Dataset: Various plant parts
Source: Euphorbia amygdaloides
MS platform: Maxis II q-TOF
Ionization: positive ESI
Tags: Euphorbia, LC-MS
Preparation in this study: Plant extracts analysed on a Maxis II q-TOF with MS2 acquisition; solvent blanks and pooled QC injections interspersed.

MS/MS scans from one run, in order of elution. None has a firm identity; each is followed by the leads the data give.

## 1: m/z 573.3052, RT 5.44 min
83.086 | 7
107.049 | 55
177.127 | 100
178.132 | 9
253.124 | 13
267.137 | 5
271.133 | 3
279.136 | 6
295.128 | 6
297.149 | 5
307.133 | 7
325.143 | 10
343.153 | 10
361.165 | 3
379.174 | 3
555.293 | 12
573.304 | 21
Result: Precursor loses H2O to 555.293. Small ions: 107.049 C7H7O+, 83.086 C6H11+.

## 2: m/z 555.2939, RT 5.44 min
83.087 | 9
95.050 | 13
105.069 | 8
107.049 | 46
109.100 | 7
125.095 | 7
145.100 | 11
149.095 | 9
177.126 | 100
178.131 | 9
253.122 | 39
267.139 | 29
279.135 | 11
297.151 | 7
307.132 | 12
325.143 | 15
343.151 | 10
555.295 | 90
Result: Best ion formula, uncertain: C32H43O8+. Confidence 0.56.
Annotated peaks: 105.069 C8H9+; 107.049 C7H7O+; 109.100 C8H13+; 125.095 C8H13O+; 145.100 C11H13+; 149.095 C10H13O+; 177.126 C12H17O+; 253.122 C17H17O2+; 307.132 C20H19O3+; 325.143 C20H21O4+; 343.151 C20H23O5+; 555.295 precursor

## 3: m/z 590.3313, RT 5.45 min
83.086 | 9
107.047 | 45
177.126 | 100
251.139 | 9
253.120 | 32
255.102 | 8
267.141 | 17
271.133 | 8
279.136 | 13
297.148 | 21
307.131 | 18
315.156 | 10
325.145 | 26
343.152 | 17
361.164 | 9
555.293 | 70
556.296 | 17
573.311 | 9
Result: Likely formula C32H44O9 ([M+NH4]+, ion C32H48NO9+). This scan alone may not settle the call. Confidence 0.79.
Annotated peaks: 83.086 C6H11+; 177.126 C12H17O+; 253.120 C17H17O2+; 279.136 C19H19O2+; 297.148 C19H21O3+; 307.131 C20H19O3+; 315.156 C19H23O4+; 343.152 C20H23O5+; 361.164 C20H25O6+; 555.293 C32H43O8+ loss of H2O + NH3

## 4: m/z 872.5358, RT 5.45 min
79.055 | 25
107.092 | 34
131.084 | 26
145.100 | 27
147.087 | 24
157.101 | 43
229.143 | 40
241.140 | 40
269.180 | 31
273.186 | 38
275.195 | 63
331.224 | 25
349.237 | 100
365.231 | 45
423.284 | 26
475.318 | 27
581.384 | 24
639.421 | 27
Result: Small ions: 145.100 C11H13+, 131.084 C10H11+.

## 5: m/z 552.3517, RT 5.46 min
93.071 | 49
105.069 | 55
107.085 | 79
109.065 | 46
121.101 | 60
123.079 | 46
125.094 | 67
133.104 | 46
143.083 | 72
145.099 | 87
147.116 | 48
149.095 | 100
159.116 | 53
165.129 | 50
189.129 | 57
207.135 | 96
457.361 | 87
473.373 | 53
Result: Best ion formula, uncertain: C30H50NO8+.

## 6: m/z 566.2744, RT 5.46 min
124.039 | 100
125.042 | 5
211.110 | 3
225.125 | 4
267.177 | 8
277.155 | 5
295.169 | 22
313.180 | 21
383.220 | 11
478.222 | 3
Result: Best ion formula, uncertain: C32H40NO8+. Confidence 0.81.
Annotated peaks: 124.039 C6H6NO2+; 313.180 C23H23N+•; 383.220 C24H31O4+

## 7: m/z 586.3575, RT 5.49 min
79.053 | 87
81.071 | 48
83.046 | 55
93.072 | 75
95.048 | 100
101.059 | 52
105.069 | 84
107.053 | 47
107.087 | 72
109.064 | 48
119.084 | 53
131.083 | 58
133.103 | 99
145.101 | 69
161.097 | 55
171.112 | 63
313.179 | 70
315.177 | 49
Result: Small ions: 145.101 C11H13+, 119.084 C9H11+, 109.064 C7H9O+, 105.069 C8H9+, 101.059 C5H9O2+.

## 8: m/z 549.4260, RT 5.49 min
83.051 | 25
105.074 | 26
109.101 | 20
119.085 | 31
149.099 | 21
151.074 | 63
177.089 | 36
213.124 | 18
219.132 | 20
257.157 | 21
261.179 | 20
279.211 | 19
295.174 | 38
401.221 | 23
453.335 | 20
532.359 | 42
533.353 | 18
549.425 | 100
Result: Best ion formula, uncertain: C32H57N2O5+. This ion alone may not settle the call.

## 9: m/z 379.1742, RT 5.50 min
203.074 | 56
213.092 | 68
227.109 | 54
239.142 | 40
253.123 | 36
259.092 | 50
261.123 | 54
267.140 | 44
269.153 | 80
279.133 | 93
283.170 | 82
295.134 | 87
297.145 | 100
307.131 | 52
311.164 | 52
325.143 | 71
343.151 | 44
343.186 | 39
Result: Likely formula C20H26O7 ([M+H]+, ion C20H27O7+).

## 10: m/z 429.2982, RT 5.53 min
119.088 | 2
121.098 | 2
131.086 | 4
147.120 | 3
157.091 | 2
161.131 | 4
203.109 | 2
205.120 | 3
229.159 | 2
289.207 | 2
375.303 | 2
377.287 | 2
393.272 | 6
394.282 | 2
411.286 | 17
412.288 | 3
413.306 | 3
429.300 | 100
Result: Best ion formula, uncertain: C27H41O4+.

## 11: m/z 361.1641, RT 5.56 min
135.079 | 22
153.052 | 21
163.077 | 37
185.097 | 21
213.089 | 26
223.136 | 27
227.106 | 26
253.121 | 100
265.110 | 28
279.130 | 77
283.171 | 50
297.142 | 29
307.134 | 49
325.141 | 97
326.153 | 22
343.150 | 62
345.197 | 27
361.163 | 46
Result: Composition C20H25O6+; not identified further.

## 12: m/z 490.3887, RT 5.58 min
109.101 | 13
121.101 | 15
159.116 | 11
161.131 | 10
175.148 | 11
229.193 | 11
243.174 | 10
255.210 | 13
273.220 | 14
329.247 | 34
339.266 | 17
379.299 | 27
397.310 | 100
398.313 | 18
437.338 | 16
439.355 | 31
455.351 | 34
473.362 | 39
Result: Best ion formula, uncertain: C30H52NO4+. Confidence 0.75.
Annotated peaks: 109.101 C8H13+; 159.116 C12H15+; 229.193 C17H25+; 243.174 C17H23O+; 255.210 C19H27+; 273.220 C19H29O+; 329.247 C22H33O2+; 379.299 C27H39O+; 437.338 C30H45O2+ loss of 2 H2O + NH3; 455.351 C30H47O3+ loss of H2O + NH3; 473.362 C30H49O4+ loss of NH3

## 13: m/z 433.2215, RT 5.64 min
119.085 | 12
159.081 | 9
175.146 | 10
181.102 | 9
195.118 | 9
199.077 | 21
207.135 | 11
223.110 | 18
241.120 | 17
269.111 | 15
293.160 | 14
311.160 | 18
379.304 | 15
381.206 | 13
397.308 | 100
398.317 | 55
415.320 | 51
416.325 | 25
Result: Best ion formula, uncertain: C24H33O7+. May be an in-source fragment. Much of the strong signal is not assigned to this ion.

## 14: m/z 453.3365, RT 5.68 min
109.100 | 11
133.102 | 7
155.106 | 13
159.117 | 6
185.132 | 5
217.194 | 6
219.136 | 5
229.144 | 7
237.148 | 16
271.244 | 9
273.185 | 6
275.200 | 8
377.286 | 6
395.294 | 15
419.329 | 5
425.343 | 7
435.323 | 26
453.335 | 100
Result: Composition C30H45O3+; not identified further.

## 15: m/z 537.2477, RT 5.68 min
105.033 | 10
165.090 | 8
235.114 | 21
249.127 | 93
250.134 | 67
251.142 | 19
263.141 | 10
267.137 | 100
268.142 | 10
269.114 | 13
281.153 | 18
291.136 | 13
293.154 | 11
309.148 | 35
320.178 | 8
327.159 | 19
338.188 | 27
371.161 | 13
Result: Best ion formula, uncertain: C31H37O8+. This ion alone may not settle the call. Confidence 0.69.
Annotated peaks: 105.033 C7H5O+; 165.090 C10H13O2+; 249.127 C18H17O+; 250.134 C18H18O+•; 251.142 C18H19O+; 263.141 C19H19O+; 267.137 C18H19O2+; 269.114 C17H17O3+; 291.136 C20H19O2+; 309.148 C20H21O3+; 327.159 C20H23O4+; 371.161 C25H23O3+
